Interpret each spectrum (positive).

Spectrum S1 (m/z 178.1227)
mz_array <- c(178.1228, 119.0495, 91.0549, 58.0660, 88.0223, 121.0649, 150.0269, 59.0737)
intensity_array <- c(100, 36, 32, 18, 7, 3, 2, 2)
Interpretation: Unassigned. tR 3.7 min.

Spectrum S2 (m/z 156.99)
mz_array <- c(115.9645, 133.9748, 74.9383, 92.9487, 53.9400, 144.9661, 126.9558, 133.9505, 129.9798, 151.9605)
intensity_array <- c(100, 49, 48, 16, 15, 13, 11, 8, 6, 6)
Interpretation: Reads as inorganic or metal-containing ion. tR 3.7 min.

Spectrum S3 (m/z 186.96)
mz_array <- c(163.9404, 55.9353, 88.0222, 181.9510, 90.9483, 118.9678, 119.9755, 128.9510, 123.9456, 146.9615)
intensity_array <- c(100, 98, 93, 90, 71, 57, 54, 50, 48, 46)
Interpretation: Reads as inorganic or metal-containing ion. tR 3.7 min.

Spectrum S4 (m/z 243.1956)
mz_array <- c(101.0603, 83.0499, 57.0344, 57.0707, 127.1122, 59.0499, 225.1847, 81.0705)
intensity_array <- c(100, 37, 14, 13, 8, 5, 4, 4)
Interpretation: Not annotated. tR 3.7 min.

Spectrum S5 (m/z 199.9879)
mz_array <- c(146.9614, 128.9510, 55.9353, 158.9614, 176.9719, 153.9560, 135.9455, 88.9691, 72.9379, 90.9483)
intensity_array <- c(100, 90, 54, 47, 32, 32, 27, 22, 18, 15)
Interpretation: Reads as inorganic or metal-containing ion. tR 3.7 min.

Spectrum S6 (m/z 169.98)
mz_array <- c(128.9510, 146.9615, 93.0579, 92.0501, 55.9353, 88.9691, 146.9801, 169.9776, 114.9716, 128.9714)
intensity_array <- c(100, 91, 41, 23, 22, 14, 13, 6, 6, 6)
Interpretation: Reads as inorganic or metal-containing ion. tR 3.7 min.

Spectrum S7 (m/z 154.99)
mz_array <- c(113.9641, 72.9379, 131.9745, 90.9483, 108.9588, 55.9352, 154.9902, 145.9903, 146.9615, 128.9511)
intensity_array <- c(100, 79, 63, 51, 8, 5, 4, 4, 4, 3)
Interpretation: Reads as inorganic or metal-containing ion. tR 3.7 min.

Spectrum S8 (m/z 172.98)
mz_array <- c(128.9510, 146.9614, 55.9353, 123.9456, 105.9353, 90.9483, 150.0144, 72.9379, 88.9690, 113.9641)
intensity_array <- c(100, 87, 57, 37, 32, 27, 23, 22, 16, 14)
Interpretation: Reads as inorganic or metal-containing ion. tR 3.7 min.

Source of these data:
Organism: Pestalotiopsis
MS platform: Q Exactive Plus
Preparation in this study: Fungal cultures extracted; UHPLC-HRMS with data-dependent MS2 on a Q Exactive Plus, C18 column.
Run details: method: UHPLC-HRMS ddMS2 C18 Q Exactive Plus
Title: environmental fungi dataset 01
Repository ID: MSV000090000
